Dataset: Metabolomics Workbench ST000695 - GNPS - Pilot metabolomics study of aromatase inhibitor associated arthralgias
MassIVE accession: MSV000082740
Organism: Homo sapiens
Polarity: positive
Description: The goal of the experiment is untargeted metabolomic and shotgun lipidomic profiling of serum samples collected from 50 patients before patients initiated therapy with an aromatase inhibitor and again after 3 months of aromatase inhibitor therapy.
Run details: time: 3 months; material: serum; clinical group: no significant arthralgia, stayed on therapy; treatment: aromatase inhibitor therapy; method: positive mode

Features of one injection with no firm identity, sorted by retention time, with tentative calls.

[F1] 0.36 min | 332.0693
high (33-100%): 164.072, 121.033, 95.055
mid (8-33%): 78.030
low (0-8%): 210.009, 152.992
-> Composition C15H14N3O4S+; not identified further.

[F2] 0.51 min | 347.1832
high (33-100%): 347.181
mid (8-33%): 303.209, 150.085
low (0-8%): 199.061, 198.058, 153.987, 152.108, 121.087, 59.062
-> Fragments with one fitting formula: 152.108 C9H14NO+, 121.087 C5H13O3+. No formula scored well. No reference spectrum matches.

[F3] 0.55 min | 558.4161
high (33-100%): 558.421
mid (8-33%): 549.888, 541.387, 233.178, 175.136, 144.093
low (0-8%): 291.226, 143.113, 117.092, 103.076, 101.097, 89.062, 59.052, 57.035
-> Fragments with one fitting formula: 101.097 C6H13O+, 57.035 C3H5O+. No formula scored well. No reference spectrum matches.

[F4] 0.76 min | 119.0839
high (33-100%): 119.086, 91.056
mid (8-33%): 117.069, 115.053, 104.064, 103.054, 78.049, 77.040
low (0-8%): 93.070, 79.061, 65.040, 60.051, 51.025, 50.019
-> Fragments with one fitting formula: 93.070 C7H9+. No formula scored well. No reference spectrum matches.

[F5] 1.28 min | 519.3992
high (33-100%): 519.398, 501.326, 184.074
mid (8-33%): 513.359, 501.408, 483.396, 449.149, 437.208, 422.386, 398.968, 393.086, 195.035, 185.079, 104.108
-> Fragments with one fitting formula: 104.108 C5H14NO+. Often a marker: 104.108 (choline); isomers are possible. No formula scored well. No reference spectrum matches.

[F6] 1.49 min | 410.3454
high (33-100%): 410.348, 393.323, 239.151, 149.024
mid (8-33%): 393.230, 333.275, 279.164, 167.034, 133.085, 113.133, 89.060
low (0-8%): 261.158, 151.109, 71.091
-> Fragments with one fitting formula: 113.133 C8H17+, 89.060 C4H9O2+. Often a marker: 89.060 (polyethylene glycol unit); isomers are possible. No formula scored well. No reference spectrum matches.

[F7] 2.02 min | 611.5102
high (33-100%): 611.504, 594.484 [C34H64N3O5+ (loss of NH3)], 576.471 [C34H62N3O4+ (loss of H2O + NH3)], 558.465 [C34H60N3O3+ (loss of 2 H2O + NH3)]
mid (8-33%): 593.482, 522.425 [C30H56N3O4+ (loss of C4H11NO)], 298.245, 280.236, 279.233 [C18H31O2+], 104.108 [C5H14NO+]
low (0-8%): 576.443, 557.447, 549.317, 390.342
-> Ion formula probably C34H67N4O5+. Confidence 0.60.

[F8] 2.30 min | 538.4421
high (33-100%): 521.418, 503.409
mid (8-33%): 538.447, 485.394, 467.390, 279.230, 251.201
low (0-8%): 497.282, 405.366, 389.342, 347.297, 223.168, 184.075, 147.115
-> Precursor loses NH3 to 521.418, H2O + NH3 to 503.409. Tentative formulas, best first: C30H61NNaO5+, score 0.09. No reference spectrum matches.

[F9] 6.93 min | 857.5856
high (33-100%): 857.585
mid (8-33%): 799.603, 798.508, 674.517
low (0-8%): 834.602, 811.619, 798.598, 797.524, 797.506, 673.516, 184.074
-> A weak lead: PC 40:6, C48H84NO8P, [M+Na]+. What was isolated is the M+1 isotope of that ion. Confidence 0.51.

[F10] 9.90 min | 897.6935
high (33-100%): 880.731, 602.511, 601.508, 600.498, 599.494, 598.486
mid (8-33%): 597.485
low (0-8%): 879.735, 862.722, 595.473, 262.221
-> Composition C57H94NaO6+; not identified further. This ion alone may not settle the call.

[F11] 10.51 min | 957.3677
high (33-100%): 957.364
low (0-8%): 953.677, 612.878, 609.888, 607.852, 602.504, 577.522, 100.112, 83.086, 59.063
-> Fragments with one fitting formula: 100.112 C6H14N+, 83.086 C6H11+. No formula scored well. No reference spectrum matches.

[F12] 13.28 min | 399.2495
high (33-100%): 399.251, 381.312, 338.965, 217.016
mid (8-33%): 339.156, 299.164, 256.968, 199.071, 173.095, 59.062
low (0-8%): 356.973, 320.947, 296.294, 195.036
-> Ion formula probably C18H40O7P+.

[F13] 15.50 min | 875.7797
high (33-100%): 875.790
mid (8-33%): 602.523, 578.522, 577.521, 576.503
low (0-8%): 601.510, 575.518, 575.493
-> No formula scored well. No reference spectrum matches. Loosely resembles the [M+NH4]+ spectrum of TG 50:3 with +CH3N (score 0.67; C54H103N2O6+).

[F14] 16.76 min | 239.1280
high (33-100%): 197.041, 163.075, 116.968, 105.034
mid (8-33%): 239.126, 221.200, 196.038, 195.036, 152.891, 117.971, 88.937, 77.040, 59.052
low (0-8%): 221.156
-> Ion C13H19O4+, likely [M+H]+ of C13H18O4; structure open.
